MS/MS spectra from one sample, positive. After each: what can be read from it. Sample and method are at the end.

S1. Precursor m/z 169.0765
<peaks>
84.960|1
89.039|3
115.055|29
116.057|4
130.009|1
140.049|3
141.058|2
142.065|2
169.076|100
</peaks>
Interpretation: [M+H]+ of C11H8N2; best candidate, uncertain: Norharman, c1ccc2c(c1)[nH]c1cnccc12. Class: Indoles and derivatives. Estimated probability 0.59. tR 455 s.
Assigned peaks: 89.039 = C7H5+ (C4H4N2 lost); 115.055 = C9H7+ (C2H2N2 lost); 140.049 = C10H6N+ (CH3N lost); 142.065 = C10H8N+ (HCN lost); 169.076 = precursor
Possible structures for C11H8N2 [M+H]+ (probability): Norharman, c1ccc2c(c1)[nH]c1cnccc12 59%; 5-Carboline, c1ccc2c(c1)[nH]c1ccncc12 5%; something else 36%

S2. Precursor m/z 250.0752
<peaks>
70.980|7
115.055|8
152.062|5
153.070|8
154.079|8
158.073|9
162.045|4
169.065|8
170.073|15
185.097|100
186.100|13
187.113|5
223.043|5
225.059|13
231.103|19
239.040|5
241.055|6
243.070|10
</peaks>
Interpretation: Probably not a sample metabolite as such: calcium adduct ion, CaC11H16NO3+. Estimated probability 0.57. tR 739 s.

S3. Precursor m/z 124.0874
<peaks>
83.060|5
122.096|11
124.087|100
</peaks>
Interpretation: Best ion formula, uncertain: C6H10N3+. This scan alone may not settle the call. tR 952 s.

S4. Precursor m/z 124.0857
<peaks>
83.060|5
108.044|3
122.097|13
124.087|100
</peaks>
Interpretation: Best ion formula, uncertain: C6H10N3+. tR 958 s.

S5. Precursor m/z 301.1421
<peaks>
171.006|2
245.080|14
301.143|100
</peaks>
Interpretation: C16H22NaO4+; most likely C16H22O4 as [M+Na]+. No structure assigned. Estimated probability 0.83. tR 964 s.
Assigned peaks: 245.080 = C12H14NaO4+ (C4H8 lost); 301.143 = precursor
Possible structures for C16H22O4 [M+Na]+ (probability): Dibutyl phthalate, CCCCOC(=O)c1ccccc1C(=O)OCCCC 18%; Diisobutyl phthalate, CC(C)COC(=O)c1ccccc1C(=O)OCC(C)C 6%; something else 76%

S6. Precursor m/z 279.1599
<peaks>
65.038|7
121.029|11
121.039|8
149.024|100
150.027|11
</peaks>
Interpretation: [M+H]+ of C16H22O4; a weak lead is Dibutyl phthalate, CCCCOC(=O)c1ccccc1C(=O)OCCCC or something close to it. Estimated probability 0.52. tR 965 s.
Assigned peaks: 65.038 = C5H5+; 121.029 = C7H5O2+ (C9H18O2 lost); 149.024 = C8H5O3+ (C8H18O lost)
Possible structures for C16H22O4 [M+H]+ (probability): Dibutyl phthalate, CCCCOC(=O)c1ccccc1C(=O)OCCCC 52%; Diisobutyl phthalate, CC(C)COC(=O)c1ccccc1C(=O)OCC(C)C 15%; MEHP, CCCCC(CC)COC(=O)c1ccccc1C(=O)O 3%; something else 30%

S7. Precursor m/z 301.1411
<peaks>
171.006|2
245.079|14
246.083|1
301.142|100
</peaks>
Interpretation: [M+Na]+ of C16H22O4; probably Dibutyl phthalate, CCCCOC(=O)c1ccccc1C(=O)OCCCC or a near isomer. Class: Benzene and substituted derivatives. Estimated probability 0.74. tR 968 s.
Assigned peaks: 245.079 = C12H14NaO4+ (C4H8 lost); 301.142 = precursor
Possible structures for C16H22O4 [M+Na]+ (probability): Dibutyl phthalate, CCCCOC(=O)c1ccccc1C(=O)OCCCC 74%; Diisobutyl phthalate, CC(C)COC(=O)c1ccccc1C(=O)OCC(C)C 9%; something else 17%

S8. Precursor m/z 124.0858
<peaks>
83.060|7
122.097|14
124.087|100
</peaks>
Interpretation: Best ion formula, uncertain: C6H10N3+. This scan alone may not settle the call. tR 1013 s.

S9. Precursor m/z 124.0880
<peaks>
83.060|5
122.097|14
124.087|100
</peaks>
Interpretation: Best ion formula, uncertain: C6H10N3+. tR 1018 s.

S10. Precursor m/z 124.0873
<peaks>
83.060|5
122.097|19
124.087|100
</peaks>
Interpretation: Best ion formula, uncertain: C6H10N3+. tR 1043 s.

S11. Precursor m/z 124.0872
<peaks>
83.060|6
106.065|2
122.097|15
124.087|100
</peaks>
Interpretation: Best ion formula, uncertain: C6H10N3+. tR 1109 s.

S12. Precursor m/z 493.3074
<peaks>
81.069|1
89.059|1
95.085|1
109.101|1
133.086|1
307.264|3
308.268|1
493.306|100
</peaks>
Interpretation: Best ion formula, uncertain: C30H41N2O4+. This scan alone may not settle the call. Estimated probability 0.76. tR 1137 s.
Assigned peaks: 81.069 = C6H9+; 95.085 = C7H11+; 109.101 = C8H13+; 307.264 = C20H35O2+ (C10H6N2O2 lost); 493.306 = precursor

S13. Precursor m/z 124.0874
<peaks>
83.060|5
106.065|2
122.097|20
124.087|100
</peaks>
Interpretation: C6H10N3+; most likely C6H9N3 as [M+H]+. No structure assigned. tR 1141 s.

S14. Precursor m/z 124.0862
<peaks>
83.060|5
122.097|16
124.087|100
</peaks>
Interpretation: Best ion formula, uncertain: C6H10N3+. tR 1142 s.

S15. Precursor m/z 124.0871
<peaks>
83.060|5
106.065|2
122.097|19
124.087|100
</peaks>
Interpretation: Ion formula C6H10N3+; adduct and structure open. This scan alone may not settle the call. tR 1174 s.

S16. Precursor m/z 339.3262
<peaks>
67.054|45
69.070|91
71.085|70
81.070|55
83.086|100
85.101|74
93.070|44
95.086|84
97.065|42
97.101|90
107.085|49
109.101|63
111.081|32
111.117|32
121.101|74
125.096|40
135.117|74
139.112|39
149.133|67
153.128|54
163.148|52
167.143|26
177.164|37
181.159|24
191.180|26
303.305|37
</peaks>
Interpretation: C22H43O2+; most likely C22H44O3 as [M+H-H2O]+. No structure assigned. This scan alone may not settle the call. Estimated probability 0.75. tR 1182 s.
Assigned peaks: 67.054 = C5H7+; 69.070 = C5H9+; 71.085 = C5H11+; 81.070 = C6H9+; 83.086 = C6H11+; 85.101 = C6H13+; 93.070 = C7H9+; 95.086 = C7H11+; 97.065 = C6H9O+; 97.101 = C7H13+; 107.085 = C8H11+; 109.101 = C8H13+; 111.081 = C7H11O+; 111.117 = C8H15+; 121.101 = C9H13+; 125.096 = C8H13O+; 135.117 = C10H15+; 139.112 = C9H15O+; 149.133 = C11H17+ (C11H26O2 lost); 153.128 = C10H17O+ (C12H26O lost); 163.148 = C12H19+ (C10H24O2 lost); 167.143 = C11H19O+ (C11H24O lost); 177.164 = C13H21+ (C9H22O2 lost); 181.159 = C12H21O+ (C10H22O lost); 303.305 = C22H39+ (2 H2O lost)

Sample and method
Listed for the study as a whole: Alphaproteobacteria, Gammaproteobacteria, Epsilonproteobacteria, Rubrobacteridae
Acquired on: maXis
Material: bacterial cells
Method: C18 reversed phase, positive ESI, maXis QToF
Extract: acetone extract of biomass
Dataset: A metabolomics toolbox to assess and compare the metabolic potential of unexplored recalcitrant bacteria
